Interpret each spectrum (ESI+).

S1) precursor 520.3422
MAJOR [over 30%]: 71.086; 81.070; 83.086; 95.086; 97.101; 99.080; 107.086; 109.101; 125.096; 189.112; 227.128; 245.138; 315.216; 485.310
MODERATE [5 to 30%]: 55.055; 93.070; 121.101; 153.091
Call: Tentative composition C26H51NO7P+. A better scan would help confirm this. Estimated probability 0.76. Retention time: 4.1 min.
Annotated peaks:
  55.055 C4H7+
  71.086 C5H11+
  81.070 C6H9+
  83.086 C6H11+
  93.070 C7H9+
  95.086 C7H11+
  97.101 C7H13+
  99.080 C6H11O+
  107.086 C8H11+
  109.101 C8H13+
  153.091 C9H13O2+
  189.112 C9H17O4+
  227.128 C12H19O4+

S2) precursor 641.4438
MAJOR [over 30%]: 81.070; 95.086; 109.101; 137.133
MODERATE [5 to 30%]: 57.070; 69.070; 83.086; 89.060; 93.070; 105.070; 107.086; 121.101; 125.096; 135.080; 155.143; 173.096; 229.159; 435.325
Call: Formula candidates: C39H61O7+, score 0.53; C38H62N2O4P+, score 0.12. Top candidate: [M+H]+ of C39H60O7. If C39H61O7+: fragments: 435.325 C30H43O2+, 229.159 C16H21O+, 173.096 C12H13O+, 155.143 C10H19O+, 137.133 C10H17+, 109.101 C8H13+, 107.086 C8H11+, 105.070 C8H9+, 95.086 C7H11+, 93.070 C7H9+, 83.086 C6H11+, 81.070 C6H9+, 69.070 C5H9+, 57.070 C4H9+. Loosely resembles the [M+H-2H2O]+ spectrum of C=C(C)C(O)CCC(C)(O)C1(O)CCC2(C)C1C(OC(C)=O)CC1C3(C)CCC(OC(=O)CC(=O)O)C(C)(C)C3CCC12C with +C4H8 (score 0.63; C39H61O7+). Retention time: 4.1 min.

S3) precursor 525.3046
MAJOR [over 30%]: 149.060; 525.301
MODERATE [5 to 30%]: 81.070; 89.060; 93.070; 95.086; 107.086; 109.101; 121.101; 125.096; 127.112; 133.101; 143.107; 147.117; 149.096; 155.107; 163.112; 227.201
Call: Fragments with one fitting formula: 147.117 C11H15+, 133.101 C10H13+, 109.101 C8H13+, 107.086 C8H11+, 95.086 C7H11+, 93.070 C7H9+, 89.060 C4H9O2+, 81.070 C6H9+. Possible markers: 89.060 (polyethylene glycol unit). Formula candidates: C28H45O9+, score 0.35. Retention time: 4.2 min.

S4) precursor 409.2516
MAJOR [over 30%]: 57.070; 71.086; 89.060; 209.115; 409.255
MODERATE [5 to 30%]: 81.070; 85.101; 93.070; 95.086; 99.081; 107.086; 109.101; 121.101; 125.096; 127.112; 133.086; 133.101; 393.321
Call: Fragments with one fitting formula: 133.101 C10H13+, 109.101 C8H13+, 107.086 C8H11+, 95.086 C7H11+, 93.070 C7H9+, 89.060 C4H9O2+, 85.101 C6H13+, 81.070 C6H9+, 71.086 C5H11+, 57.070 C4H9+. Possible markers: 89.060 (polyethylene glycol unit). Retention time: 4.2 min.

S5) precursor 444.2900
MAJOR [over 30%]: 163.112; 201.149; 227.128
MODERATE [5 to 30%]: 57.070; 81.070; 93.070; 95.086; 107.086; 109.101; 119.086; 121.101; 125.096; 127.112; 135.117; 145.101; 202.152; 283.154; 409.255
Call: Neutral losses: H2O + NH3 to 409.255. Fragments with one fitting formula: 145.101 C11H13+, 135.117 C10H15+, 119.086 C9H11+, 109.101 C8H13+, 107.086 C8H11+, 95.086 C7H11+, 93.070 C7H9+, 81.070 C6H9+, 57.070 C4H9+. Retention time: 4.1 min.

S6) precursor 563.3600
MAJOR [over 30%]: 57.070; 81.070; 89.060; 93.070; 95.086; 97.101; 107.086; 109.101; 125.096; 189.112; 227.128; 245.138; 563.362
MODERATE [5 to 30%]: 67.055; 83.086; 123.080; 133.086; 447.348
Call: Fragments with one fitting formula: 109.101 C8H13+, 107.086 C8H11+, 97.101 C7H13+, 95.086 C7H11+, 93.070 C7H9+, 89.060 C4H9O2+, 83.086 C6H11+, 81.070 C6H9+, 67.055 C5H7+, 57.070 C4H9+. Possible markers: 89.060 (polyethylene glycol unit). Formula candidates: C32H51O8+, score 0.20. Retention time: 4.1 min.

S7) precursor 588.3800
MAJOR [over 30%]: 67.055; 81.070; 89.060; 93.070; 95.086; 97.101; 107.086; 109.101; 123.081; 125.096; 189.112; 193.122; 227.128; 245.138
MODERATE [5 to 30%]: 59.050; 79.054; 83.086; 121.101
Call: Fragments with one fitting formula: 109.101 C8H13+, 107.086 C8H11+, 97.101 C7H13+, 95.086 C7H11+, 93.070 C7H9+, 89.060 C4H9O2+, 83.086 C6H11+, 81.070 C6H9+, 79.054 C6H7+, 67.055 C5H7+, 59.050 C3H7O+. Possible markers: 89.060 (polyethylene glycol unit). Retention time: 4.1 min.

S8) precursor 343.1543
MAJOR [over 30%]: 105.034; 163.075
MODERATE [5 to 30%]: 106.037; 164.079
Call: Tentatively Di(propylene glycol) dibenzoate, CC(COCC(C)OC(=O)c1ccccc1)OC(=O)c1ccccc1 (C20H22O5, [M+H]+). Class: Benzene and substituted derivatives. Estimated probability 0.61. Retention time: 4.1 min.
Candidates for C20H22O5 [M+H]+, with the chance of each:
  Di(propylene glycol) dibenzoate, CC(COCC(C)OC(=O)c1ccccc1)OC(=O)c1ccccc1 (0.61)
  2-(2-benzoyloxypropoxy)propyl benzoate, CC(COC(=O)c1ccccc1)OCC(C)OC(=O)c1ccccc1 (0.11)
  3-(3-benzoyloxypropoxy)propyl benzoate, O=C(OCCCOCCCOC(=O)c1ccccc1)c1ccccc1 (0.10)
  2-(1-benzoyloxypropan-2-yloxy)propyl benzoate, CC(COC(=O)c1ccccc1)OC(C)COC(=O)c1ccccc1 (0.09)
  other (0.09)
Annotated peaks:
  105.034 C7H5O+
  163.075 C10H11O2+ loss of C10H12O3

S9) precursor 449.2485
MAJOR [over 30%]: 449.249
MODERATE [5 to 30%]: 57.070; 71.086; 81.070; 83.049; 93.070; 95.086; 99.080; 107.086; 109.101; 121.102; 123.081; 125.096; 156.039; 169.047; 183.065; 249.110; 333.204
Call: Likely formula C23H38O7 ([M+Na]+, ion C23H38NaO7+). This ion alone may not settle the call. Estimated probability 0.83. Retention time: 4.1 min.
Annotated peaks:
  57.070 C4H9+
  71.086 C5H11+
  81.070 C6H9+
  83.049 C5H7O+
  93.070 C7H9+
  95.086 C7H11+
  99.080 C6H11O+
  107.086 C8H11+
  109.101 C8H13+
  169.047 C6H10NaO4+
  183.065 C9H11O4+
  249.110 C12H18NaO4+
  333.204 C18H30NaO4+ loss of C5H8O3
  449.249 C23H38NaO7+ (precursor)

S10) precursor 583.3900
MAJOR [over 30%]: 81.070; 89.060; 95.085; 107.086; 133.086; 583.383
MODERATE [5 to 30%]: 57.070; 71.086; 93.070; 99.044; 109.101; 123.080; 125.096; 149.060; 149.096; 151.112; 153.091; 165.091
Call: Fragments with one fitting formula: 109.101 C8H13+, 107.086 C8H11+, 95.085 C7H11+, 93.070 C7H9+, 89.060 C4H9O2+, 81.070 C6H9+, 71.086 C5H11+, 57.070 C4H9+. Possible markers: 89.060 (polyethylene glycol unit). Retention time: 4.1 min.

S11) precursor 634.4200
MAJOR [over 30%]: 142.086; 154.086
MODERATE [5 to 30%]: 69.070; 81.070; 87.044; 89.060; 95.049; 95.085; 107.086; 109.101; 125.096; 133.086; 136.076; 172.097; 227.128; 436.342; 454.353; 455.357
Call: Fragments with one fitting formula: 109.101 C8H13+, 107.086 C8H11+, 95.085 C7H11+, 89.060 C4H9O2+, 87.044 C4H7O2+, 81.070 C6H9+, 69.070 C5H9+. Possible markers: 89.060 (polyethylene glycol unit). Retention time: 4.1 min.

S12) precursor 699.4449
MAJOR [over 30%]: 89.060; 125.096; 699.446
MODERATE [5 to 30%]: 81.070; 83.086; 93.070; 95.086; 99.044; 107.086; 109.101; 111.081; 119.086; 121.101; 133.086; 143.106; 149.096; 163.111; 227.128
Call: Fragments with one fitting formula: 119.086 C9H11+, 109.101 C8H13+, 107.086 C8H11+, 95.086 C7H11+, 93.070 C7H9+, 89.060 C4H9O2+, 83.086 C6H11+, 81.070 C6H9+. Possible markers: 89.060 (polyethylene glycol unit). Formula candidates: C41H63O9+, score 0.14. Retention time: 4.1 min.

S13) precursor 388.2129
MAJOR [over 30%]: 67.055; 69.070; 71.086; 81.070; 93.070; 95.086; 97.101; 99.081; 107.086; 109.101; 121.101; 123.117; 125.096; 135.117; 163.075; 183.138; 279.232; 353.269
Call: Tentative composition C22H30NO5+. A better scan would help confirm this. Estimated probability 0.88. Retention time: 4.2 min.
Annotated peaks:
  67.055 C5H7+
  69.070 C5H9+
  71.086 C5H11+
  81.070 C6H9+
  93.070 C7H9+
  95.086 C7H11+
  97.101 C7H13+
  99.081 C6H11O+
  107.086 C8H11+
  109.101 C8H13+
  123.117 C9H15+
  135.117 C10H15+
  163.075 C10H11O2+
  183.138 C11H19O2+

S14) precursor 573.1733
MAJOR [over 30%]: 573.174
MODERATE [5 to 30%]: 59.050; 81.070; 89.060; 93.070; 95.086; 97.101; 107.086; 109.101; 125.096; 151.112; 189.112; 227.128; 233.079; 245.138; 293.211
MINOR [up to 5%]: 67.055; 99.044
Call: Likely formula C30H30O10 ([M+Na]+, ion C30H30NaO10+). A better scan would help confirm this. Estimated probability 0.75. Retention time: 4.2 min.
Candidates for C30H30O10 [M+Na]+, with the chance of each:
  O=C(OCCOCCOC(=O)c1ccccc1C(=O)OCCOCCOC(=O)c1ccccc1)c1ccccc1 (in silico) (0.16)
  other (0.84)
Annotated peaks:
  59.050 C3H7O+
  67.055 C5H7+
  81.070 C6H9+
  89.060 C4H9O2+
  93.070 C7H9+
  95.086 C7H11+
  97.101 C7H13+
  99.044 C5H7O2+
  107.086 C8H11+
  109.101 C8H13+
  151.112 C10H15O+
  189.112 C9H17O4+
  227.128 C12H19O4+
  233.079 C11H14NaO4+
  245.138 C12H21O5+
  573.174 C30H30NaO10+ (precursor)

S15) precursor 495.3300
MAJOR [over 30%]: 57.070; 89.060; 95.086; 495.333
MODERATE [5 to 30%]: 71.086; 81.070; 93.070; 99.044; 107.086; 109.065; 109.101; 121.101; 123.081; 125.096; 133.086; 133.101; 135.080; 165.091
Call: Tentative composition C28H47O7+. Estimated probability 0.81. Retention time: 4.2 min.
Annotated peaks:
  57.070 C4H9+
  71.086 C5H11+
  81.070 C6H9+
  93.070 C7H9+
  95.086 C7H11+
  99.044 C5H7O2+
  107.086 C8H11+
  109.065 C7H9O+
  109.101 C8H13+
  133.101 C10H13+
  165.091 C10H13O2+
  495.333 C28H47O7+ (precursor)

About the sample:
Source: Homo sapiens
MS platform: Q Exactive
This injection: time: day 6; method: C18 reverse phase, positive ESI, Q Exactive; material: oral cavity swab; extract: ethanol-water (9:1)
